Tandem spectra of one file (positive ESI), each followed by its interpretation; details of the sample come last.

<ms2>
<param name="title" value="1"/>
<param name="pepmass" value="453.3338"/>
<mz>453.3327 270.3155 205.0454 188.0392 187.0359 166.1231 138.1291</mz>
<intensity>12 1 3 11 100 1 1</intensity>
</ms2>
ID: Best ion formula, uncertain: C28H46NaO3+. Estimated probability 0.58. Elutes at 642 s.
Candidates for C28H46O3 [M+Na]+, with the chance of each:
Cc1c(O)cc2c(c1C=O)OC(C)(CCCC(C)CCCC(C)CCCC(C)C)CC2 0.11
Cc1cc(O)c(C=O)c2c1OC(C)(CCCC(C)CCCC(C)CCCC(C)C)CC2 0.10
CC(=O)c1c(O)ccc2c1OC(C)(CCCC(C)CCCC(C)CCCC(C)C)CC2 0.06
CC(=O)c1cc2c(cc1O)OC(C)(CCCC(C)CCCC(C)CCCC(C)C)CC2 0.04
something else 0.69

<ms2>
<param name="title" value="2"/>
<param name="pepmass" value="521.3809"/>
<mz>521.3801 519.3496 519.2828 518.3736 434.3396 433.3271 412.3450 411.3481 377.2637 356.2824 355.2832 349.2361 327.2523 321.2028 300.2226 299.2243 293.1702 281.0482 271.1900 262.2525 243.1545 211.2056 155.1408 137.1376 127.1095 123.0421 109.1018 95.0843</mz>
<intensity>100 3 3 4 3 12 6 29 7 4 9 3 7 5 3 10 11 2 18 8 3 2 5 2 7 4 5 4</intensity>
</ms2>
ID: Best ion formula, uncertain: C29H54NaO6+. A better scan would help confirm this. Estimated probability 0.78. Elutes at 652 s.

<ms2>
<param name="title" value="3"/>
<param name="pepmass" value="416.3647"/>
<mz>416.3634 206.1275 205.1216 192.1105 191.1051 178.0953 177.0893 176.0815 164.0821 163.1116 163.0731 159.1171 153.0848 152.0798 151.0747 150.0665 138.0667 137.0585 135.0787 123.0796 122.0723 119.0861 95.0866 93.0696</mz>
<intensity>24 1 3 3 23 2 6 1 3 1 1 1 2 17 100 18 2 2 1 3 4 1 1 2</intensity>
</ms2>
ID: Tentative formulas, best first: C24H51NO2P+ 0.09. Elutes at 654 s.

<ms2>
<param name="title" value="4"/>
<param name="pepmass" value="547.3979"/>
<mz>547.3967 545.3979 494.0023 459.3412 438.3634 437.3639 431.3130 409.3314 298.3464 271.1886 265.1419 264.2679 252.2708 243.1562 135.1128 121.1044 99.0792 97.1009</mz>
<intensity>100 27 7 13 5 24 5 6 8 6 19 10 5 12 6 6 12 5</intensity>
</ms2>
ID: Best ion formula, uncertain: C31H56NaO6+. A better scan would help confirm this. Elutes at 657 s.

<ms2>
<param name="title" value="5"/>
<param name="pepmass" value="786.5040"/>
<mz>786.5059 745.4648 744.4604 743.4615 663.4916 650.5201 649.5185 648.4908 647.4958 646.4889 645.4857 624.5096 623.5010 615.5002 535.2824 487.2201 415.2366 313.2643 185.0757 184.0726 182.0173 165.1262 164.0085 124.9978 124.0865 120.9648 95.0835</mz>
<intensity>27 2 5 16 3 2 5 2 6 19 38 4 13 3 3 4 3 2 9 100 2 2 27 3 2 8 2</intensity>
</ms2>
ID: Composition C43H74NNaO8P+; not identified further. Likely class: Glycerophospholipids. Estimated probability 0.98. Elutes at 657 s.

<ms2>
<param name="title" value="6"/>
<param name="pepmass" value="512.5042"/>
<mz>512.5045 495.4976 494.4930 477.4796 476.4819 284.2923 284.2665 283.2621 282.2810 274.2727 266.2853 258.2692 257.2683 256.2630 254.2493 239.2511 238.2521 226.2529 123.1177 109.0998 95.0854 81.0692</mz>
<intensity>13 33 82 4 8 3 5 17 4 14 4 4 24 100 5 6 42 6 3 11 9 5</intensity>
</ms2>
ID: Mass differences fit H2O to 494.4930. C32H66NO3+; most likely C32H65NO3 as [M+H]+. No structure assigned. Likely class: Sphingolipids. Estimated probability 0.99. Elutes at 660 s.

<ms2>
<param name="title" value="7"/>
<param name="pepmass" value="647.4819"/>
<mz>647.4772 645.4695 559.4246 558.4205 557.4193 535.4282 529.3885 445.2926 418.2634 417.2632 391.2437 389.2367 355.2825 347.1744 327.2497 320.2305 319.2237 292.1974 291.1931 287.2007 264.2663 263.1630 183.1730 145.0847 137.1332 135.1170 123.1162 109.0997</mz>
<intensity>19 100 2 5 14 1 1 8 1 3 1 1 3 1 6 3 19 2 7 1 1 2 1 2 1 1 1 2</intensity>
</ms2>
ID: Best ion formula, uncertain: C37H68NaO7+. A better scan would help confirm this. Elutes at 662 s.

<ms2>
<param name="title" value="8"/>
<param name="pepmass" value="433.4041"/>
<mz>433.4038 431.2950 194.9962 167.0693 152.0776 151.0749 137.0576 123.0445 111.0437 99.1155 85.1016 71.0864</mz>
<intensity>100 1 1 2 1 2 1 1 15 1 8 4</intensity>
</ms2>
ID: Tentative formulas, best first: C29H53O2+ 0.75. Assuming C29H53O2+: fragment formulas: 111.0437 C6H7O2+, 85.1016 C6H13+. Elutes at 665 s.

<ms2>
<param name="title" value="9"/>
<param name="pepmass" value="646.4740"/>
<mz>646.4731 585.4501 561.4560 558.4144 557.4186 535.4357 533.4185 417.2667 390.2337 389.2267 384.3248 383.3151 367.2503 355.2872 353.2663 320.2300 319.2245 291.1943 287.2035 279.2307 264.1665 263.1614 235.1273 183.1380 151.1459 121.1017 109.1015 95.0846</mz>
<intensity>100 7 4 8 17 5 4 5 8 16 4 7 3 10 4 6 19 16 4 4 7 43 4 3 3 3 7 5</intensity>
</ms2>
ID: Fragments with one fitting formula: 109.1015 C8H13+, 95.0846 C7H11+. Elutes at 665 s.

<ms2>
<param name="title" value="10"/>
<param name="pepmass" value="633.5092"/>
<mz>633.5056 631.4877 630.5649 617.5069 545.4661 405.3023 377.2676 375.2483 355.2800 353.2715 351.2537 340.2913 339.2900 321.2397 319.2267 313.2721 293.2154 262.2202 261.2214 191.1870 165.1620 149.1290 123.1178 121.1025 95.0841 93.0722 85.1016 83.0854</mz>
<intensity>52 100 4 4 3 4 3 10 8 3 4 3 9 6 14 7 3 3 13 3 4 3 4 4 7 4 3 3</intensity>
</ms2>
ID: C39H69O6+; most likely C39H68O6 as [M+H]+. No structure assigned. Elutes at 665 s.

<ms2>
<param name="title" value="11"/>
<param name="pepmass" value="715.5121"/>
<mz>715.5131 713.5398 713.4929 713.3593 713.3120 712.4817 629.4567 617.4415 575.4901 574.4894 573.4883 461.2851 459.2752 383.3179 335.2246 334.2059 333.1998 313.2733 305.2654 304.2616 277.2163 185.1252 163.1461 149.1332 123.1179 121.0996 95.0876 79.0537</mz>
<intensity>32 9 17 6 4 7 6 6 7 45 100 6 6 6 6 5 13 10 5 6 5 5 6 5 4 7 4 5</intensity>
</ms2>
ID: Best ion formula, uncertain: C39H73NO8P+. The selected precursor is its M+1 isotope peak. Estimated probability 0.80. Elutes at 667 s.

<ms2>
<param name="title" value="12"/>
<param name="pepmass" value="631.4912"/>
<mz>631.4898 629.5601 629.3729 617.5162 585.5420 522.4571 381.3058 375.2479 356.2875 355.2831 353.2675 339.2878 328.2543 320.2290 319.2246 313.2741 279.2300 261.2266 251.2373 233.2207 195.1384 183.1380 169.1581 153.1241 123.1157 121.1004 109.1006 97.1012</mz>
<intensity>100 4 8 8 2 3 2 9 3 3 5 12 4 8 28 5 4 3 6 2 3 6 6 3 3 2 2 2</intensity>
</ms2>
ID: Main product ions: 375.2479 C21H36NaO4+, 353.2675 C21H37O4+, 339.2878 C21H39O3+, 313.2741 C19H37O3+, 183.1380 C11H19O2+, 169.1581 C11H21O+. C37H68NaO6+; most likely C37H68O6 as [M+Na]+. No structure assigned. Likely class: Glycerolipids. Estimated probability 0.95. Elutes at 670 s.

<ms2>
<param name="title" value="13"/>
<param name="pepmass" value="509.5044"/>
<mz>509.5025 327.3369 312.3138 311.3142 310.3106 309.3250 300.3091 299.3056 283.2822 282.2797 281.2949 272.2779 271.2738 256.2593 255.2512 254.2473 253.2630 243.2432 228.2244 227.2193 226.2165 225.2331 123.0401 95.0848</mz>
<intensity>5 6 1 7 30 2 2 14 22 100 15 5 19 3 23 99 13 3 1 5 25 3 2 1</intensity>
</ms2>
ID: Fragment formulas: 310.3106 C20H40NO+, 254.2473 C16H32NO+, 226.2165 C14H28NO+. Composition C32H65N2O2+; not identified further. Likely class: Fatty Acyls. Estimated probability 0.99. Elutes at 671 s.

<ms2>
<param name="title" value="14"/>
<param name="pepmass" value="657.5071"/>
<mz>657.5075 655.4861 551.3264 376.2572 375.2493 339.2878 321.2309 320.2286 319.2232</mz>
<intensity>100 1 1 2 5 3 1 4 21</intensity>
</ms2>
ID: Best ion formula, uncertain: C39H70NaO6+. Elutes at 672 s.

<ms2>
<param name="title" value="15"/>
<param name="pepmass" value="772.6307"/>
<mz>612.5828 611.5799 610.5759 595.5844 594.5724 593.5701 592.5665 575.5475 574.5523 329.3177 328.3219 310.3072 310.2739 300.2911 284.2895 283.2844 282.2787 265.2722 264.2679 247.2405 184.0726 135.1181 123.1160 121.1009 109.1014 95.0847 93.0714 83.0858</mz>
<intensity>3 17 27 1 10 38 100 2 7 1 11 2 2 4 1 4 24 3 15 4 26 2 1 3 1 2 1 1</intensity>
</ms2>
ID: Mass differences fit C6H10O5 to 610.5759, C6H12O6 to 592.5665. C44H86NO9+; most likely C44H85NO9 as [M+H]+. No structure assigned. Likely class: Sphingolipids. Estimated probability 0.98. Elutes at 673 s.

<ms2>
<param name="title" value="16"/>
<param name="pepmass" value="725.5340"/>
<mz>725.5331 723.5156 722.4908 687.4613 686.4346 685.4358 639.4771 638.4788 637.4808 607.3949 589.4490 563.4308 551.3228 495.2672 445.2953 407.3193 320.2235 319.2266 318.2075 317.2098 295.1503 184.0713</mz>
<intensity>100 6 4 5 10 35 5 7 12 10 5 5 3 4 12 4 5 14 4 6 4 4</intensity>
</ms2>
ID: Best ion formula, uncertain: C43H74NaO7+. A better scan would help confirm this. Elutes at 696 s.

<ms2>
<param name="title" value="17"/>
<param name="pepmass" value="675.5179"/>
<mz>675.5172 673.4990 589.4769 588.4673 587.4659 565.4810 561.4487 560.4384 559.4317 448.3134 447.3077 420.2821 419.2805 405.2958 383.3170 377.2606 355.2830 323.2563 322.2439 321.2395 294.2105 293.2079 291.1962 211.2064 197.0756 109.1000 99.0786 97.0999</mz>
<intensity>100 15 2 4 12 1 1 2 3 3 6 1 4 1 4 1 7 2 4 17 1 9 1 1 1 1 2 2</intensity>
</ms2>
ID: Best ion formula, uncertain: C39H72NaO7+. Elutes at 699 s.

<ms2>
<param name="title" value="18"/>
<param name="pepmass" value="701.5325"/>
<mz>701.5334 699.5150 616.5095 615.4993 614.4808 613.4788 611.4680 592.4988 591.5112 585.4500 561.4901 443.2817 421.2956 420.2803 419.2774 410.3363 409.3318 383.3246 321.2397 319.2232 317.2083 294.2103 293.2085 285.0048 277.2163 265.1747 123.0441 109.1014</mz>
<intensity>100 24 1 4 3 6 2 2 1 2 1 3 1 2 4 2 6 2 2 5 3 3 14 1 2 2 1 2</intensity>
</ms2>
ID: Fragments: 419.2774 C25H39O5+, 319.2232 C18H32NaO3+, 293.2085 C16H30NaO3+, 277.2163 C18H29O2+. Best ion formula, uncertain: C41H74NaO7+. Elutes at 704 s.

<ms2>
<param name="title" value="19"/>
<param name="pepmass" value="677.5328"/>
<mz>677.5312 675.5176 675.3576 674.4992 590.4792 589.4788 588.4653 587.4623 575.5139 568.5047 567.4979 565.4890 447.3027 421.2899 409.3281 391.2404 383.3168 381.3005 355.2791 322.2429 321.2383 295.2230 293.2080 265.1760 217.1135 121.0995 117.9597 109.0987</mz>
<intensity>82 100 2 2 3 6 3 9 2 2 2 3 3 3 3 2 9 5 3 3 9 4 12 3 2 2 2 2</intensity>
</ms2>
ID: Best ion formula, uncertain: C39H74NaO7+. Elutes at 706 s.

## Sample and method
Source given for the study: food metagenome
Acquired on: maXis
Preparation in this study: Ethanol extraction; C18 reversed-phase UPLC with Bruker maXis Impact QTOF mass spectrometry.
Run details: method: C18 RP-UPLC, Bruker maXis Impact QTOF; material: food; extract: ethanol
Dataset: ONR - Human Diet - QTOF
Repository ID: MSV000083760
